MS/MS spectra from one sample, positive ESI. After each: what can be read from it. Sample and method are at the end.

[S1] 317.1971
strong (>30%): 149.0603 [C9H9O2+]
medium (5-30%): 93.0677 105.0340 [C7H5O+] 123.0782 125.0965 [C8H13O+] 125.1305 127.0722 129.0555 [C6H9O3+] 135.1160 [C10H15+] 147.0674 147.0849 150.0613 153.1259 159.1327 171.1375 [C10H19O2+] 237.1121 [C13H17O4+ (C3H12O2 lost)] 237.1798 252.2059 265.1424 265.1614 291.2111 299.1995
Best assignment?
Ion formula probably C16H29O6+. This scan alone may not settle the call. Confidence 0.60. It comes off at 4.8 min.

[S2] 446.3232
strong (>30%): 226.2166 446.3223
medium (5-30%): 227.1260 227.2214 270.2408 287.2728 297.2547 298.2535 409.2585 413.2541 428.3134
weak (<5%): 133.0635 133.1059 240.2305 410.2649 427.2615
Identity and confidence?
No confident match or formula. It comes off at 5.0 min.

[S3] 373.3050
strong (>30%): 226.2161 [C14H28NO+] 373.3055 [precursor]
medium (5-30%): 227.2192 228.2247 371.2372
Which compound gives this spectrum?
Ion formula probably C20H41N2O4+. This scan alone may not settle the call. Confidence 0.72. It comes off at 5.2 min.
Candidates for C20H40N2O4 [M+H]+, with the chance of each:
- CCCCCCCCCCCCCC(=O)NCCN(CCO)CC(=O)O: 0.26
- not listed: 0.74

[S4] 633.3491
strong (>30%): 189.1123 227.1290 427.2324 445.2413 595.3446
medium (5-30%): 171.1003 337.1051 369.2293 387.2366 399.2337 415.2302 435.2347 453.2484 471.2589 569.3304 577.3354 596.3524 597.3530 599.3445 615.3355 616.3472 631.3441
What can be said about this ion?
Candidate ion formulas, none certain: C32H49N4O9+ (82% of fragment height). It comes off at 5.3 min.

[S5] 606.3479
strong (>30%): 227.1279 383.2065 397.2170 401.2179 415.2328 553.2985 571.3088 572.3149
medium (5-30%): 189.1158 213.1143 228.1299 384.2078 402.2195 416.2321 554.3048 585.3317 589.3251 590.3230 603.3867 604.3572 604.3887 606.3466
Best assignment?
Ion formula probably C29H52NO12+. This ion alone may not settle the call. It comes off at 5.3 min.

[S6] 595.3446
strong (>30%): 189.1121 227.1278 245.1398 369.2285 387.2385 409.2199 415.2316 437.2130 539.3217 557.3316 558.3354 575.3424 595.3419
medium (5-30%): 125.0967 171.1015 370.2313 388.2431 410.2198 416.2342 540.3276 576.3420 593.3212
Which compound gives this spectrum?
By mass alone: 125.0967 C8H13O+. It comes off at 5.4 min.

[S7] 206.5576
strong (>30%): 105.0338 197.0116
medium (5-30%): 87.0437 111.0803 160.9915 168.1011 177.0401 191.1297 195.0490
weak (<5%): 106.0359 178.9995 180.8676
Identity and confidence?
Unassigned. It comes off at 5.6 min.

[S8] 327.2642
strong (>30%): 226.2161 [C14H28NO+] 309.2263 327.2628 [precursor]
medium (5-30%): 97.0665 109.0977 117.0925 123.0814 [C8H11O+] 125.1010 133.0665 175.1496 179.1055 194.1217 227.2197 235.2040 237.1927 245.1955 255.1610 291.2007 293.2064 301.2723 310.2458 311.2279
Annotation?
Ion formula probably C18H35N2O3+. Confidence 0.60. It comes off at 5.7 min.

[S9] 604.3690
strong (>30%): 227.1278 [C12H19O4+] 397.2221 [C21H33O7+] 399.2382 [C21H35O7+] 415.2311 569.3306 [C30H49O10+ (H2O + NH3 lost)]
medium (5-30%): 125.0958 [C8H13O+] 153.0926 171.1001 189.1123 [C9H17O4+] 228.1276 245.1380 [C12H21O5+] 335.1849 381.2267 [C21H33O6+] 400.2412 416.2341 570.3389 [C30H50O10+•] 583.3406 585.3607 587.3543 602.3723 602.4497 604.3643 [precursor]
Annotation?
Ion formula probably C30H54NO11+. It comes off at 5.9 min.

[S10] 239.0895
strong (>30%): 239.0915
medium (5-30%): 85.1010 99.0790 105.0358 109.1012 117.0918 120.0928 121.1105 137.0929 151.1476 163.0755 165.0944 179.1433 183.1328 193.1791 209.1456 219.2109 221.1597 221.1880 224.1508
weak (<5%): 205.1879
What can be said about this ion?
By mass alone: 117.0918 C6H13O2+, 109.1012 C8H13+, 85.1010 C6H13+. It comes off at 6.0 min.

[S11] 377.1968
strong (>30%): 297.2393 [C16H34NaO3+ (SO3 lost)]
medium (5-30%): 134.0957 298.2473 359.2212 375.2481
weak (<5%): 109.1007 [C8H13+] 111.0792 263.0748
Which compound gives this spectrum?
Ion C16H34NaO6S+, likely [M+Na]+ of C16H34O6S; structure open. This scan alone may not settle the call. Confidence 0.92. It comes off at 6.1 min.
Candidates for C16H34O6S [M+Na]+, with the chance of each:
- 2-(2-dodecoxyethoxy)ethyl hydrogen sulfate, CCCCCCCCCCCCOCCOCCOS(=O)(=O)O: 0.42
- not listed: 0.58

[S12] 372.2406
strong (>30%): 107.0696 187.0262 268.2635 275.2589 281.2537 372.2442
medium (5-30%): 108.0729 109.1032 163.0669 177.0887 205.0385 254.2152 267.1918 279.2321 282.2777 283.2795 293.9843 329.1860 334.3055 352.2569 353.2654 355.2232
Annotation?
Ion formula probably C16H38NO6S+. This scan alone may not settle the call. It comes off at 6.1 min.

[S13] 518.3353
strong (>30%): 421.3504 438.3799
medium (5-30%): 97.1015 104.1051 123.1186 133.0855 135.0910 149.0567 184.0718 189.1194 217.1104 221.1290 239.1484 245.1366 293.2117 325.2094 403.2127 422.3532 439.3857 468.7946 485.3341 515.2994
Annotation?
Ion formula probably C23H52NO9S+. It comes off at 6.2 min.

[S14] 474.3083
strong (>30%): 377.3279 [C21H45O5+ (H3NO3S lost)] 394.3562
medium (5-30%): 97.0658 [C6H9O+] 99.0834 99.1156 111.0817 131.0864 [C10H11+] 163.1481 [C12H19+] 177.1156 187.1090 195.1229 [C8H19O5+] 196.1243 248.1510 313.2025 377.3893 378.3245 393.2426 424.2694 455.2988 455.3503 457.2830 [C21H45O8S+ (NH3 lost)] 457.3146
Identity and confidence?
Ion C21H48NO8S+, likely [M+NH4]+ of C21H44O8S; structure open. This scan alone may not settle the call. Confidence 0.74. It comes off at 6.2 min.
Candidates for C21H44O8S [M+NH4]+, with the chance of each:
- CCCCCCCCCCCCCOCCOCCOCCOCCOS(=O)(=O)O: 0.37
- not listed: 0.63

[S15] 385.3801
strong (>30%): 324.3265 [C21H42NO+ (C2H7NO lost)] 385.3804 [precursor]
medium (5-30%): 297.2770 325.3302 367.2695 383.1866
weak (<5%): 91.0628 121.1009 [C9H13+] 133.0645 147.1163 [C11H15+] 169.0830 187.1428 251.1993 259.2437 326.3354 344.6932 349.2380 383.2644 383.4138
Which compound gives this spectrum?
Ion formula probably C23H49N2O2+. This scan alone may not settle the call. Confidence 0.63. It comes off at 6.7 min.
Candidates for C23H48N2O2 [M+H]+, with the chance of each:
- N,N-dimethyl-3-(octadecanoylamino)propan-1-amine oxide, CCCCCCCCCCCCCCCCCC(=O)NCCC[N+](C)(C)[O-]: 0.11
- not listed: 0.89

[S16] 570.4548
strong (>30%): 570.4553 [precursor]
medium (5-30%): 89.0598 [C4H9O2+] 117.0939 133.0852 [C6H13O3+] 177.1115 [C8H17O4+] 487.3589 488.3619 553.4337 [C29H61O9+ (NH3 lost)] 554.4338 567.3650 568.4389
weak (<5%): 113.1312 127.1484 [C9H19+] 173.1176 [C9H17O3+] 221.1331 [C17H17+] 245.1362 293.2104 [C18H29O3+] 369.2311 489.3595 535.3307 567.4070 568.3975
Which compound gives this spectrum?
Ion C29H64NO9+, likely [M+NH4]+ of C29H60O9; structure open. This scan alone may not settle the call. Confidence 0.74. It comes off at 6.7 min.
Candidates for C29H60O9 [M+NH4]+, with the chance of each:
- CCCCCCCCCCCCCOCCOCCOCCOCCOCCOCCOCCOCCO: 0.24
- CC(C)CCCCCCCCCCOCCOCCOCCOCCOCCOCCOCCOCCO: 0.05
- not listed: 0.71

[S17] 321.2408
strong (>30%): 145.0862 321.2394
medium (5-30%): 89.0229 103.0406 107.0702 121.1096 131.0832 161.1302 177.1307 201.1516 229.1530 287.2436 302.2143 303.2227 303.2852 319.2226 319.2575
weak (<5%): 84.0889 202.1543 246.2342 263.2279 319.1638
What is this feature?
Ion formula probably C18H34NaO3+. This ion alone may not settle the call. It comes off at 7.0 min.

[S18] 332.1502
strong (>30%): 149.0603 [C9H9O2+]
medium (5-30%): 105.0319 313.2724 314.2903
weak (<5%): 90.0674 95.0869 97.0975 123.0818 150.0643 151.0991 227.1003 295.2601
What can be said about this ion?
Tentatively Diethylene glycol dibenzoate, O=C(OCCOCCOC(=O)c1ccccc1)c1ccccc1 (C18H18O5, [M+NH4]+). Likely class: Benzene and substituted derivatives. This scan alone may not settle the call. Confidence 0.63. It comes off at 7.3 min.
Candidates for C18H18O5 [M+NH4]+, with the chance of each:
- Diethylene glycol dibenzoate, O=C(OCCOCCOC(=O)c1ccccc1)c1ccccc1: 0.63
- not listed: 0.37

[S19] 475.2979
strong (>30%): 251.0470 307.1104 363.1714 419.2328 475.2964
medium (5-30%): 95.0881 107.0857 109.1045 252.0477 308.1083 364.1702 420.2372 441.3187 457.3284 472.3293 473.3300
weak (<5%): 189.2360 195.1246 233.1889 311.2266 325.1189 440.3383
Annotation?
Candidate ion formulas, none certain: C28H44O4P+ (37% of fragment height). By mass alone: 107.0857 C8H11+. It comes off at 7.3 min.

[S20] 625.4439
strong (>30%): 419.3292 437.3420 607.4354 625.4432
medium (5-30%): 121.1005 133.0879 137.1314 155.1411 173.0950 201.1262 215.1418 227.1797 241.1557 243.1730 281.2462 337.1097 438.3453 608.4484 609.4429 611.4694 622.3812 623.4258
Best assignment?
Mass differences fit H2O to 607.4354. It comes off at 7.5 min.

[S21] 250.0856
strong (>30%): 232.0751 [C16H10NO+ (H2O lost)] 250.0856 [precursor]
medium (5-30%): 95.0871 105.0346 [C7H5O+] 117.0886 135.1195 169.1620 175.0765 175.1473 176.0608 178.0781 [C14H10+•] 179.0809 191.1004 193.1286 203.0750 204.0799 207.0806 [C15H11O+ (HNCO lost)] 215.1051 222.0860 231.2250 233.0773 233.1522
Identity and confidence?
Ion formula probably C16H12NO2+. This spectrum alone may not be enough to confirm it. Confidence 0.75. It comes off at 7.6 min.

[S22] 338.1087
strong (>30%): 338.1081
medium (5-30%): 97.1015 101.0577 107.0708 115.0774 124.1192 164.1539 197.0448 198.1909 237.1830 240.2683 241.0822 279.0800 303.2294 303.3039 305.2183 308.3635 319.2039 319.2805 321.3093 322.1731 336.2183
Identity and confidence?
By mass alone: 107.0708 C4H11O3+, 97.1015 C7H13+. It comes off at 7.7 min.

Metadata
Source given for the study: Homo sapiens
Acquired on: maXis
Preparation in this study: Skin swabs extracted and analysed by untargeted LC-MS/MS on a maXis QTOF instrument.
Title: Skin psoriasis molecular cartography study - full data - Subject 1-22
